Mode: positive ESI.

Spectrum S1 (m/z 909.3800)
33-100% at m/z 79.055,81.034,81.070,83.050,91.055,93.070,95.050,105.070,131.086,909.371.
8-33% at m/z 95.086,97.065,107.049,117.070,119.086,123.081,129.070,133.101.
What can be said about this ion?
Low-mass fragments fit 131.086 C10H11+, 91.055 C7H7+, 83.050 C5H7O+, 81.034 C5H5O+, 79.055 C6H7+. Retention 4.1 min.

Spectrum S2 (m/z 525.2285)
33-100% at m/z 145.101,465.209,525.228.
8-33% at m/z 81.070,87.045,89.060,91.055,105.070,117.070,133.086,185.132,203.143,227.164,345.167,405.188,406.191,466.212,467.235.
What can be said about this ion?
Candidate ion formulas, none certain: C21H37N2O13+, score 0.64. Top candidate: [M+H]+ of C21H36N2O13. Assuming C21H37N2O13+: fragment formulas: 465.209 C19H33N2O11+, 405.188 C17H29N2O9+, 145.101 C11H13+, 89.060 C4H9O2+. Losses from the precursor: C2H4O2 to 465.209, C6H12O6 to 345.167. Retention 4.2 min.

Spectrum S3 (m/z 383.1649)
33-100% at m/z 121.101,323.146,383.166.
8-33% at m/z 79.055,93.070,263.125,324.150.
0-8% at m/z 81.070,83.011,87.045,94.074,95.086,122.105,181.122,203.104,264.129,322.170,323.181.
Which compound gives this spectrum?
Low-mass fragments fit 121.101 C9H13+, 93.070 C7H9+, 87.045 C4H7O2+, 79.055 C6H7+. Retention 4.2 min.

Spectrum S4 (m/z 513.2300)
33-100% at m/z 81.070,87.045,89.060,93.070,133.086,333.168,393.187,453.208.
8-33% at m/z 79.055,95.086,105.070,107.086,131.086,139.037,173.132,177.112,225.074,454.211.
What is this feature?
Likely formula C23H38O11 ([M+Na]+, ion C23H38NaO11+). Estimated probability 0.80. Retention 4.3 min.

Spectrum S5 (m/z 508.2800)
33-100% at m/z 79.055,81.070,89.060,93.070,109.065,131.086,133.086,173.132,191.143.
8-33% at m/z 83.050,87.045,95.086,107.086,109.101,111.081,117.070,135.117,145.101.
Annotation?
Low-mass fragments fit 173.132 C13H17+, 109.065 C7H9O+, 89.060 C4H9O2+, 81.070 C6H9+, 79.055 C6H7+. Retention 4.2 min.

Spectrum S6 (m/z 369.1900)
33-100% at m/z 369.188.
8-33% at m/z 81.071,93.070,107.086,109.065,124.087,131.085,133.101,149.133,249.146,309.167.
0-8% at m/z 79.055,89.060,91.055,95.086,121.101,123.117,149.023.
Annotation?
Low-mass fragments fit 149.133 C11H17+, 131.085 C10H11+, 107.086 C8H11+, 93.070 C7H9+, 81.071 C6H9+. Retention 4.3 min.

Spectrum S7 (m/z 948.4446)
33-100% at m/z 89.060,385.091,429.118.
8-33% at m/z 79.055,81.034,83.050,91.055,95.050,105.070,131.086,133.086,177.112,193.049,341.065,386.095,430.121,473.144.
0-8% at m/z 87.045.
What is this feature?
Low-mass fragments fit 131.086 C10H11+, 95.050 C6H7O+, 89.060 C4H9O2+, 81.034 C5H5O+, 79.055 C6H7+. Retention 4.1 min.

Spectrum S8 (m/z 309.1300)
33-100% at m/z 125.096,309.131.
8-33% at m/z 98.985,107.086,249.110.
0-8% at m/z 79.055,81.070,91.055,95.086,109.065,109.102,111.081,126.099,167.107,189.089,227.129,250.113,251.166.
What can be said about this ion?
Ion formula probably C14H22NaO6+. Another ion of the same compound would help confirm this. Estimated probability 0.73. Retention 4.2 min.

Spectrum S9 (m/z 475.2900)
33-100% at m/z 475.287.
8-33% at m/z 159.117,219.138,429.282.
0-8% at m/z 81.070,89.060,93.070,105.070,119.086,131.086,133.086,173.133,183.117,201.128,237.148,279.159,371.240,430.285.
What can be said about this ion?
Likely formula C22H44O9 ([M+Na]+, ion C22H44NaO9+). Another ion of the same compound would help confirm this. Estimated probability 0.78. Retention 4.2 min.

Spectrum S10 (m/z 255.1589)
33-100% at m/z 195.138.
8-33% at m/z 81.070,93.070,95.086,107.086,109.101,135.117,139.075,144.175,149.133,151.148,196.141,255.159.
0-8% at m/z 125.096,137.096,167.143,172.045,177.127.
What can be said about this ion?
Peaks explained: 195.138 C12H19O2+, 149.133 C11H17+. Likely formula C14H22O4 ([M+H]+, ion C14H23O4+). Estimated probability 0.87. Retention 4.2 min.

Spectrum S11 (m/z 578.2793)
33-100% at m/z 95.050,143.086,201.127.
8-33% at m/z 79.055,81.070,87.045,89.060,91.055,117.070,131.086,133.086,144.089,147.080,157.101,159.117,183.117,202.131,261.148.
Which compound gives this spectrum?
Assigned ions: 201.127 C14H17O+, 143.086 C11H11+, 95.050 C6H7O+, 89.060 C4H9O2+. Likely formula C26H40O13 ([M+NH4]+, ion C26H44NO13+). Estimated probability 0.87. Retention 4.1 min.

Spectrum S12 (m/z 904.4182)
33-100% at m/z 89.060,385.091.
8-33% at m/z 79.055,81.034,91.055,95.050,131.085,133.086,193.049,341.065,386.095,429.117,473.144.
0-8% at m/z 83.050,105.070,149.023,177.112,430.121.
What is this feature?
Main product ions: 429.117 C22H21O9+, 385.091 C20H17O8+, 193.049 C10H9O4+, 89.060 C4H9O2+, 81.034 C5H5O+, 79.055 C6H7+. Ion formula probably C42H66NO20+. Estimated probability 0.68. Retention 4.1 min.

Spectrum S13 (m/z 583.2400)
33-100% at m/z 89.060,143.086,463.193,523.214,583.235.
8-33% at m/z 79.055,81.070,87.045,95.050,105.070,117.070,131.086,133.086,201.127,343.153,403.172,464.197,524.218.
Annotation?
Low-mass fragments fit 143.086 C11H11+, 131.086 C10H11+, 95.050 C6H7O+, 89.060 C4H9O2+, 87.045 C4H7O2+. Retention 4.1 min.

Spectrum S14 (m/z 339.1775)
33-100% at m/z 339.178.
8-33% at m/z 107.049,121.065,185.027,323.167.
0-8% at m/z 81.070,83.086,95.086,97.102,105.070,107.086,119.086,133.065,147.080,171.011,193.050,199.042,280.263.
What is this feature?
Low-mass fragments fit 121.065 C8H9O+, 119.086 C9H11+, 107.049 C7H7O+, 83.086 C6H11+, 81.070 C6H9+. Retention 4.2 min.

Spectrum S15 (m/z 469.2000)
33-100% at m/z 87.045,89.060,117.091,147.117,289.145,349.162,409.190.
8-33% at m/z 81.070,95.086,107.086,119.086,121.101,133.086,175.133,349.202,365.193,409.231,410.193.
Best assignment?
Low-mass fragments fit 147.117 C11H15+, 117.091 C6H13O2+, 89.060 C4H9O2+, 87.045 C4H7O2+, 81.070 C6H9+. Retention 4.3 min.

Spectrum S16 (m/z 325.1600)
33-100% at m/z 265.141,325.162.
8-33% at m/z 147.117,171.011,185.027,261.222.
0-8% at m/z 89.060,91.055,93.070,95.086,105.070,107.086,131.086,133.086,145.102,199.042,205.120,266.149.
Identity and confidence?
Low-mass fragments fit 147.117 C11H15+, 145.102 C11H13+, 107.086 C8H11+, 91.055 C7H7+, 89.060 C4H9O2+. Retention 4.2 min.

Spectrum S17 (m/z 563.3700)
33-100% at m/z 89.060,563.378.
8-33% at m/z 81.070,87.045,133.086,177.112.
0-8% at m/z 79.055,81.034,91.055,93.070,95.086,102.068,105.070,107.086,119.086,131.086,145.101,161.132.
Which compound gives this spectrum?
Candidate ion formulas, none certain: C31H51N2O7+, score 0.45. Low-mass fragments fit 105.070 C8H9+, 95.086 C7H11+, 89.060 C4H9O2+, 87.045 C4H7O2+, 81.070 C6H9+. Retention 4.2 min.

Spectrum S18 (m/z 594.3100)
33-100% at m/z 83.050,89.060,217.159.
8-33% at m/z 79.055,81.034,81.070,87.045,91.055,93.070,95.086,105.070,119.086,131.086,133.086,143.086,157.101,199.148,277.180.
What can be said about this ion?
Fragments: 217.159 C15H21O+, 199.148 C15H19+, 89.060 C4H9O2+, 87.045 C4H7O2+, 83.050 C5H7O+, 79.055 C6H7+. Likely formula C27H44O13 ([M+NH4]+, ion C27H48NO13+). Estimated probability 0.80. Retention 4.3 min.

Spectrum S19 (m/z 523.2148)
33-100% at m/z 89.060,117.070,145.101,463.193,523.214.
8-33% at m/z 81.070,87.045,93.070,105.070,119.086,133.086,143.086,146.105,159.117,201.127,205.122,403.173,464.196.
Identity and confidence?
Likely formula C24H36O11 ([M+Na]+, ion C24H36NaO11+). Another ion of the same compound would help confirm this. Estimated probability 0.83. Retention 4.1 min.

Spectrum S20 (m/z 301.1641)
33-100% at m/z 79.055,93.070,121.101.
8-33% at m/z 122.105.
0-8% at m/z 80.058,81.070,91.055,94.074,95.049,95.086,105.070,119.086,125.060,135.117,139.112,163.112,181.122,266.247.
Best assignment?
Peaks explained: 121.101 C9H13+, 93.070 C7H9+, 79.055 C6H7+. Likely formula C15H24O6 ([M+H]+, ion C15H25O6+). Estimated probability 0.90. Retention 4.3 min.

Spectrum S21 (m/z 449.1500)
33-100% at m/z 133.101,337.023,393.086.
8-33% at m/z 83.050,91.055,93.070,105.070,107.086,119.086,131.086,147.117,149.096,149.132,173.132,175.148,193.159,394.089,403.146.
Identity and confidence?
Ion formula probably C19H31O8P2+. This scan alone may not settle the call. Estimated probability 0.61. Retention 4.2 min.
Structure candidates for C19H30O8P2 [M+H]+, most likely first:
0.28 CC(C)(C)c1ccc(OP2(=O)OCC3(COP(=O)(O)OC3)CO2)c(C(C)(C)C)c1
0.72 other

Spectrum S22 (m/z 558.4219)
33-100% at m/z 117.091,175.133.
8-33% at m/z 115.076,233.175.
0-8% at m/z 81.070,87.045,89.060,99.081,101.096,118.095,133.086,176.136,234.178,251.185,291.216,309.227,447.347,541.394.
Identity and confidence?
Fragment formulas: 233.175 C12H25O4+, 175.133 C9H19O3+, 117.091 C6H13O2+, 115.076 C6H11O2+. [M+NH4]+ of C27H56O10; best candidate, uncertain: PPG (9), CC(O)COC(C)COC(C)COC(C)COC(C)COC(C)COC(C)COC(C)COC(C)CO. Class: Organooxygen compounds. Estimated probability 0.66. Retention 4.1 min.
Structure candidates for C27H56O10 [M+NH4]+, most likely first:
0.66 PPG (9), CC(O)COC(C)COC(C)COC(C)COC(C)COC(C)COC(C)COC(C)COC(C)CO
0.34 other

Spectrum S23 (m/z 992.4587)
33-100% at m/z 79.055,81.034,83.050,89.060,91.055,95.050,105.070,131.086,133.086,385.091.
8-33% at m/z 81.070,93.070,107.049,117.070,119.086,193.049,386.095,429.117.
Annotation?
Assigned ions: 131.086 C10H11+, 95.050 C6H7O+, 91.055 C7H7+, 83.050 C5H7O+, 81.034 C5H5O+, 79.055 C6H7+. Ion formula probably C53H66N7O10S+. Estimated probability 0.56. Retention 4.2 min.

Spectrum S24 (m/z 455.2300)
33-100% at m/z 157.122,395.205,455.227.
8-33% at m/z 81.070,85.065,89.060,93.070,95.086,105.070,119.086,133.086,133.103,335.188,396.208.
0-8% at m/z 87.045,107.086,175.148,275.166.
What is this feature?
Low-mass fragments fit 119.086 C9H11+, 95.086 C7H11+, 89.060 C4H9O2+, 85.065 C5H9O+, 81.070 C6H9+. Retention 4.1 min.

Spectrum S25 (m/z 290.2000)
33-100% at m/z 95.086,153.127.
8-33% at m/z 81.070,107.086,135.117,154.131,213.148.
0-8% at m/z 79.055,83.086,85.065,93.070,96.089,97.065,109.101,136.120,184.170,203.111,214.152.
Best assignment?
Low-mass fragments fit 109.101 C8H13+, 95.086 C7H11+, 81.070 C6H9+. Retention 4.2 min.

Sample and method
Organism: Homo sapiens
MS platform: Q Exactive
Preparation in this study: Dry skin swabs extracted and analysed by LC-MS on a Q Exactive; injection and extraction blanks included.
Clinical group: pre rupture
Material: skin swab, left hip (dry swab)
Time: 4 days since placement
Data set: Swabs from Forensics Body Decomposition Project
Keywords: Corpse, Swab, Decomposition
